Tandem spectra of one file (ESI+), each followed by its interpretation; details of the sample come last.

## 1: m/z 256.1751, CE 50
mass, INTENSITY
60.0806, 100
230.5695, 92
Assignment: Composition C10H26NO6+; not identified further. Another ion of the same compound would help confirm this. It comes off at 8.9 min.

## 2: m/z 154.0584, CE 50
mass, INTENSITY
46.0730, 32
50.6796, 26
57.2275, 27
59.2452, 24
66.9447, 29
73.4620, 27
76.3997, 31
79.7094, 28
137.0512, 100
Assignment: Composition C4H9N3NaO2+; not identified further. Another ion of the same compound would help confirm this. Some main peaks are unassigned, so the spectrum may be mixed. It comes off at 8.9 min.

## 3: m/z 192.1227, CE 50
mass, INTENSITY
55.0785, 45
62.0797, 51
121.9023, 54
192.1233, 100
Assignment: Ion formula probably C8H18NO4+. Some main peaks are unassigned, so the spectrum may be mixed. The spectrum may be mixed. It comes off at 8.9 min.

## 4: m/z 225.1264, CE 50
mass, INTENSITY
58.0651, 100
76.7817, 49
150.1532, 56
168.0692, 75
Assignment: Ion formula probably C8H21N2O3S+. It comes off at 8.9 min.
Annotated peaks: 168.0692 C5H14NO3S+ (loss of C3H7N); 58.0651 C3H8N+

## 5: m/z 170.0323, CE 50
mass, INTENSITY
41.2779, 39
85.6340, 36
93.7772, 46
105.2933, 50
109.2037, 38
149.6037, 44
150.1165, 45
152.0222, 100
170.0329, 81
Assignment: Composition C4H9KN3O2+; not identified further. Another ion of the same compound would help confirm this. Some main peaks are unassigned, so the spectrum may be mixed. It comes off at 8.9 min.

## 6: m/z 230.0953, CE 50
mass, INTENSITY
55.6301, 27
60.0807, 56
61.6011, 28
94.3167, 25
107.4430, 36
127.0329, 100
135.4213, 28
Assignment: Composition C9H16N3O2S+; not identified further. It comes off at 8.9 min.
Annotated peaks: 127.0329 C5H7N2S+; 60.0807 C3H10N+

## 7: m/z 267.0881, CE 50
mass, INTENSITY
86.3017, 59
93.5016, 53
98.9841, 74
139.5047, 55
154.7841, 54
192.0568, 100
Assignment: Composition C9H16N4NaO2S+; not identified further. Another ion of the same compound would help confirm this. Some main peaks are unassigned, so the spectrum may be mixed. It comes off at 8.9 min.

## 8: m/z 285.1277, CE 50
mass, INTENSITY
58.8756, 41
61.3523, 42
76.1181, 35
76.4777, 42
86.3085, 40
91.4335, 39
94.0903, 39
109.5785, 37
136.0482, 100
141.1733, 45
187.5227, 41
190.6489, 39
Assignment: Composition C8H18N6NaO4+; not identified further. Another ion of the same compound would help confirm this. Some main peaks are unassigned, so the spectrum may be mixed. It comes off at 8.9 min.

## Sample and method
Species: Homo sapiens (uninfected)
Acquired on: Thermo Orbitrap Exploris 240
Treatment: vehicle (DMSO)
Material: red blood cells
Health: uninfected
Time: 12 h
Sample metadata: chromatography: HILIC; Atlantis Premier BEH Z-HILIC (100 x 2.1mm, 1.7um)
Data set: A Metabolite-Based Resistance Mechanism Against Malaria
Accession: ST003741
